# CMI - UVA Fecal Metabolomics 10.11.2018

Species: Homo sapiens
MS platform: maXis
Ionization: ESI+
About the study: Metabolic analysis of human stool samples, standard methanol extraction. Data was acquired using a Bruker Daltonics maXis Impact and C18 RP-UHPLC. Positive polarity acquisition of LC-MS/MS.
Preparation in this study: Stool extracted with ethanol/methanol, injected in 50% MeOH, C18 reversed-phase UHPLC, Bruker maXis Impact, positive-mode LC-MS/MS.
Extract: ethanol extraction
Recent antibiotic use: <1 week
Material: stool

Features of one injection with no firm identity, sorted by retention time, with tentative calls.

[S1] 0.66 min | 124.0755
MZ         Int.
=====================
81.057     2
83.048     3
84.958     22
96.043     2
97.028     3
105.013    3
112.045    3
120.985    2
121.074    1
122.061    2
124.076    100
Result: Composition C7H10NO+; not identified further. This scan alone may not settle the call.

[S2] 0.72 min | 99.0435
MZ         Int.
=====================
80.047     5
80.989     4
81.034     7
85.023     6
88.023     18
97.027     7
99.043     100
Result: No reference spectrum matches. Formula: undetermined. Losses from the precursor: H2O to 81.034. Fragments with one fitting formula: 81.034 C5H5O+.

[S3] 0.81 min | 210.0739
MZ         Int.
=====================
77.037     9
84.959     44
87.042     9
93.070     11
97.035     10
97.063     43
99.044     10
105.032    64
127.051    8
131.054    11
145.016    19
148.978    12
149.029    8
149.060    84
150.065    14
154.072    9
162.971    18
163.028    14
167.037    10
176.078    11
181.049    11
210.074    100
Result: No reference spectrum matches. Formula: undetermined. Fragments with one fitting formula: 99.044 C5H7O2+.

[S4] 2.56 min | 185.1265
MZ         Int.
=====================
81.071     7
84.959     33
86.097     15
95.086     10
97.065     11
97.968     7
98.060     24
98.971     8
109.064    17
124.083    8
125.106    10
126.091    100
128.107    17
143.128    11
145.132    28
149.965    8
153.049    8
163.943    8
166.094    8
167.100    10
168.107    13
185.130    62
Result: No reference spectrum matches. Formula: undetermined. Fragments with one fitting formula: 143.128 C6H15N4+, 126.091 C7H12NO+, 95.086 C7H11+.

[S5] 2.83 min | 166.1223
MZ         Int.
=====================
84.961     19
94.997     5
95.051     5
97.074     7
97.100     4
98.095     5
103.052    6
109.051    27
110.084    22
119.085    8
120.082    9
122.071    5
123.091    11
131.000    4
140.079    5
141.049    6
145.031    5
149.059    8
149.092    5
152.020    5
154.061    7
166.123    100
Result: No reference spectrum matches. Formula: undetermined. Fragments with one fitting formula: 122.071 C6H8N3+, 109.051 C4H5N4+.

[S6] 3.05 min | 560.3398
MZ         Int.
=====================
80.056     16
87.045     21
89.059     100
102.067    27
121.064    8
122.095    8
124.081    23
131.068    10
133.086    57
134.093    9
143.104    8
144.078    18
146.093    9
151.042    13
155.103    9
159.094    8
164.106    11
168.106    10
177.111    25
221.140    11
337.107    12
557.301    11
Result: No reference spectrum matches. Formula: undetermined. Fragments with one fitting formula: 121.064 C8H9O+, 89.059 C4H9O2+.

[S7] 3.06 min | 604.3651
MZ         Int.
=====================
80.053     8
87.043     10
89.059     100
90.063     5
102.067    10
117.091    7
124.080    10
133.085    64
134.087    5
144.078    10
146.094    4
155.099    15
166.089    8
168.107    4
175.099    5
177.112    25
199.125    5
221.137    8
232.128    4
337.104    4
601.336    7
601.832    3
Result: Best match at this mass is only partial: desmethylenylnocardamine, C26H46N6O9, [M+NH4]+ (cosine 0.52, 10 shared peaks). Formula: undetermined. Fragments with one fitting formula: 133.085 C6H13O3+, 89.059 C4H9O2+, 87.043 C4H7O2+.

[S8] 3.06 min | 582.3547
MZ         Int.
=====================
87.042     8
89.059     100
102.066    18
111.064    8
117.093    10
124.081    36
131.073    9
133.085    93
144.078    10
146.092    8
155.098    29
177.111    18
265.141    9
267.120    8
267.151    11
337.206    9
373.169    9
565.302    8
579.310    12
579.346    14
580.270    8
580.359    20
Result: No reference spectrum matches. Formula: undetermined. Fragments with one fitting formula: 146.092 C5H12N3O2+, 102.066 C3H8N3O+, 89.059 C4H9O2+.

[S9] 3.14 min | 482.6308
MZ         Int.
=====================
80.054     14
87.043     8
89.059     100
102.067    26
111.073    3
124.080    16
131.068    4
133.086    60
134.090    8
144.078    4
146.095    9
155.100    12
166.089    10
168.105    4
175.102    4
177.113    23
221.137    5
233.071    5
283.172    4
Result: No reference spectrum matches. Formula: undetermined. Fragments with one fitting formula: 133.086 C6H13O3+, 89.059 C4H9O2+.

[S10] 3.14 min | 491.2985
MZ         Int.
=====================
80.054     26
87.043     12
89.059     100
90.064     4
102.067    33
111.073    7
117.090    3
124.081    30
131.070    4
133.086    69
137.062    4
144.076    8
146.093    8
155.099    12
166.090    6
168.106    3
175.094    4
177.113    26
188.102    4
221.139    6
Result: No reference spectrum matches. Formula: undetermined. Fragments with one fitting formula: 144.076 C5H10N3O2+, 133.086 C6H13O3+, 89.059 C4H9O2+.

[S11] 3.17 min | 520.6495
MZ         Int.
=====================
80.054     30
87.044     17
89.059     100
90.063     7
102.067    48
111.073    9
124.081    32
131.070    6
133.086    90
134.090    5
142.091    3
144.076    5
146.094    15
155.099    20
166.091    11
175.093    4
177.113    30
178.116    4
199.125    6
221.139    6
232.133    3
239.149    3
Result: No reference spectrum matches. Formula: undetermined. Fragments with one fitting formula: 133.086 C6H13O3+, 131.070 C6H11O3+, 89.059 C4H9O2+, 87.044 C4H7O2+.

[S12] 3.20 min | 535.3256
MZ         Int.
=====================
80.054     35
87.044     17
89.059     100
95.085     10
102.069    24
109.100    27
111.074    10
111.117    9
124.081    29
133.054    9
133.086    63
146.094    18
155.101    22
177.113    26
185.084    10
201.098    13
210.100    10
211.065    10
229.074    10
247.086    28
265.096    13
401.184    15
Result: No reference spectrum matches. Formula: undetermined. Fragments with one fitting formula: 111.117 C8H15+, 95.085 C7H11+, 89.059 C4H9O2+, 87.044 C4H7O2+.

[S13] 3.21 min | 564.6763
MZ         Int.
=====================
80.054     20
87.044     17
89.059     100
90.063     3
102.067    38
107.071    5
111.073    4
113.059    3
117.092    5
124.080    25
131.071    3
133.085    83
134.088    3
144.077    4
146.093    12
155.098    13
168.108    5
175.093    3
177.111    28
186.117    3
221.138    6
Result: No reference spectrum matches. Formula: undetermined. Fragments with one fitting formula: 133.085 C6H13O3+, 89.059 C4H9O2+, 87.044 C4H7O2+.

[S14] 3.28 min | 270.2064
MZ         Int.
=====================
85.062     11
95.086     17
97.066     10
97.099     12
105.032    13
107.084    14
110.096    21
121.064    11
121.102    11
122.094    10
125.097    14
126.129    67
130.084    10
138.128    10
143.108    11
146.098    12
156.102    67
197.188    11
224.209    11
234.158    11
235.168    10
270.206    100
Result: C15H28NO3+; most likely C15H27NO3 as [M+H]+. No structure assigned.

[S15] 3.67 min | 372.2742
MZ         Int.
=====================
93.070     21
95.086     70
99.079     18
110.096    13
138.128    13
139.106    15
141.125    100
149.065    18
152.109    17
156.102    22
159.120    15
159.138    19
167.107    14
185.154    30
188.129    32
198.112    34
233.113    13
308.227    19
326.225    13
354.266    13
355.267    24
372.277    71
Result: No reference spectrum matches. Formula: undetermined. Fragments with one fitting formula: 167.107 C10H15O2+, 159.138 C9H19O2+, 110.096 C7H12N+.

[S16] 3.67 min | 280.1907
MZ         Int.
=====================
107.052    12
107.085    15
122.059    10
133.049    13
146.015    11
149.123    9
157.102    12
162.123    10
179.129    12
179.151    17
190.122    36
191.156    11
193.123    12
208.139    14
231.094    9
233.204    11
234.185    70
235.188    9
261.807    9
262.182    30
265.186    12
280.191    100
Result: Composition C16H26NO3+; not identified further.

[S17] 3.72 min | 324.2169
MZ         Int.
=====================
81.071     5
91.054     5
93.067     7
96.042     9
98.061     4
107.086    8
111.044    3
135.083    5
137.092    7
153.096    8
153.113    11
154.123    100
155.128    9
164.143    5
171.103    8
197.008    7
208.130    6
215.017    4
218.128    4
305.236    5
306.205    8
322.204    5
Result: C18H30NO4+; most likely C18H29NO4 as [M+H]+. No structure assigned. Estimated probability 0.81.
Annotated peaks: 164.143 C11H18N+; 154.123 C9H16NO+; 107.086 C8H11+; 91.054 C7H7+

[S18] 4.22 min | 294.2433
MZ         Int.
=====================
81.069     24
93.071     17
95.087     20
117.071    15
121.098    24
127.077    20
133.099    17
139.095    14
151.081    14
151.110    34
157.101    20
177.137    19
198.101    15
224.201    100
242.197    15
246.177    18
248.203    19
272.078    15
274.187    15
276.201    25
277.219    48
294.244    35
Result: Ion formula probably C18H32NO2+. Some main peaks are unassigned, so the spectrum may be mixed.
